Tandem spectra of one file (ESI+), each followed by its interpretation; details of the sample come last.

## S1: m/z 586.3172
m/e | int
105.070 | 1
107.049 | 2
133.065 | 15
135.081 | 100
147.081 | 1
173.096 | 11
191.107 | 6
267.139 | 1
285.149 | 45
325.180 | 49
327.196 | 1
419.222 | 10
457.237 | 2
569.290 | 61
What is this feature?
[M+NH4]+ of C36H40O6; a weak lead is CC(C)(c1ccc(O)cc1)c1ccc(OCC(O)COc2ccc(C(C)(C)c3ccc(OCC4CO4)cc3)cc2)cc1 or something close to it. Class: Benzene and substituted derivatives. Retention time: 5.4 min.
Possible structures for C36H40O6 [M+NH4]+ (probability): CC(C)(c1ccc(O)cc1)c1ccc(OCC(O)COc2ccc(C(C)(C)c3ccc(OCC4CO4)cc3)cc2)cc1, p=0.39 | CC1(C)c2ccc(cc2)OCC(O)COc2ccc(cc2)C(C)(C)c2ccc(cc2)OCC(O)COc2ccc1cc2, p=0.32 | not listed, p=0.29
Assigned peaks: 133.065 C9H9O+ | 135.081 C9H11O+ | 173.096 C12H13O+ | 191.107 C12H15O2+ | 285.149 C18H21O3+ | 325.180 C21H25O3+ | 419.222 C27H31O4+ | 569.290 C36H41O6+

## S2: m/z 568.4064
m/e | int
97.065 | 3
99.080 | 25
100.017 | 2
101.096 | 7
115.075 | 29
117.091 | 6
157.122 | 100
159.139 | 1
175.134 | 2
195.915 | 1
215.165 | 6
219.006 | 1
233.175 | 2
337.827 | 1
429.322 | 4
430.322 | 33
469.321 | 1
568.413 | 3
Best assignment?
Small ions: 157.122 C9H17O2+, 117.091 C6H13O2+, 115.075 C6H11O2+, 101.096 C6H13O+, 99.080 C6H11O+. Formula: undetermined. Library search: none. Retention time: 5.4 min.

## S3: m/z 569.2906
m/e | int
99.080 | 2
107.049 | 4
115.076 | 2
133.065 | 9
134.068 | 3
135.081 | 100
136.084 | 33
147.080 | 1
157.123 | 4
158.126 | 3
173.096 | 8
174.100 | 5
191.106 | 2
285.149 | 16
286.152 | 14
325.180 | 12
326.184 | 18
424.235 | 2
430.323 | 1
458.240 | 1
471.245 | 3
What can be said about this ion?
[M+H]+ of C36H40O6; a weak lead is CC(C)(c1ccc(O)cc1)c1ccc(OCC(O)COc2ccc(C(C)(C)c3ccc(OCC4CO4)cc3)cc2)cc1 or something close to it. Class: Benzene and substituted derivatives. Retention time: 5.4 min.
Possible structures for C36H40O6 [M+H]+ (probability): CC1(C)c2ccc(cc2)OCC(O)COc2ccc(cc2)C(C)(C)c2ccc(cc2)OCC(O)COc2ccc1cc2, p=0.30 | CC(C)(c1ccc(O)cc1)c1ccc(OCC(O)COc2ccc(C(C)(C)c3ccc(OCC4CO4)cc3)cc2)cc1, p=0.25 | not listed, p=0.45
Assigned peaks: 107.049 C7H7O+ | 133.065 C9H9O+ | 135.081 C9H11O+ | 173.096 C12H13O+ | 285.149 C18H21O3+ | 325.180 C21H25O3+

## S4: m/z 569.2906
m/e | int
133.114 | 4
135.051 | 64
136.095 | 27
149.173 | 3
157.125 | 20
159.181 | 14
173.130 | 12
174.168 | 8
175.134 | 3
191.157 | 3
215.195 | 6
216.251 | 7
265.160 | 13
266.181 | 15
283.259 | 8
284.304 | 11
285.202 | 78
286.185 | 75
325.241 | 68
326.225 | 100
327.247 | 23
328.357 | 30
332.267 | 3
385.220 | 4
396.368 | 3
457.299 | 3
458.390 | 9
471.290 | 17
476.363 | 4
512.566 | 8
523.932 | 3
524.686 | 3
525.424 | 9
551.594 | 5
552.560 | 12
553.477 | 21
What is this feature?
Tentative composition C36H41O6+. This scan alone may not settle the call. Some main peaks are unassigned, so the spectrum may be mixed. Retention time: 5.4 min.

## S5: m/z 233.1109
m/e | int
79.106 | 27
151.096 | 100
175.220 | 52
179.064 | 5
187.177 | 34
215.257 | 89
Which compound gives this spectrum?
Composition C13H17N2S+; not identified further. This scan alone may not settle the call. Some main peaks are unassigned, so the spectrum may be mixed. Retention time: 5.5 min.

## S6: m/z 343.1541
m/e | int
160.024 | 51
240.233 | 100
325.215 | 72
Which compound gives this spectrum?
Tentative composition C20H23O5+. This scan alone may not settle the call. Retention time: 5.5 min.

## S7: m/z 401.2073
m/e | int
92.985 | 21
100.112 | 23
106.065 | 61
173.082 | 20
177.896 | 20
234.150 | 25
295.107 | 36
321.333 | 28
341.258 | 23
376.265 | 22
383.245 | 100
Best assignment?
Small ions: 106.065 C7H8N+, 100.112 C6H14N+. Formula: undetermined. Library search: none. Retention time: 5.5 min.

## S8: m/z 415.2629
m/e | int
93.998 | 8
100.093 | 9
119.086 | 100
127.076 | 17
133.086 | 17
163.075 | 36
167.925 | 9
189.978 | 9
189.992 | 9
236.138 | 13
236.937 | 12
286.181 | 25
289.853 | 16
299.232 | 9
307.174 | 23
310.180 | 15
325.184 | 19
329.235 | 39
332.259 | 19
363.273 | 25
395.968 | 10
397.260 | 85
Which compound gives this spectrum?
Small ions: 133.086 C6H13O3+, 127.076 C7H11O2+, 119.086 C9H11+. Often a marker: 133.086 (polyethylene glycol unit); isomers are possible. Formula: undetermined. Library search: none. Retention time: 5.5 min.

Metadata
Sample origin: Homo sapiens
MS platform: LTQ Orbitrap Velos
Study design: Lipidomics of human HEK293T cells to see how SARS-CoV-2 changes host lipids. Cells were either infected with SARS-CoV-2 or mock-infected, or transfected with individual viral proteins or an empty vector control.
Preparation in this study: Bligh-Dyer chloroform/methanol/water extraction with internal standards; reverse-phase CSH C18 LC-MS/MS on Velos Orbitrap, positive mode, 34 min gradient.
Treatment: viral protein NSP5 C145A mutant plasmid
Strain: HEK293T
Time: 48 h
Material: cells
Title: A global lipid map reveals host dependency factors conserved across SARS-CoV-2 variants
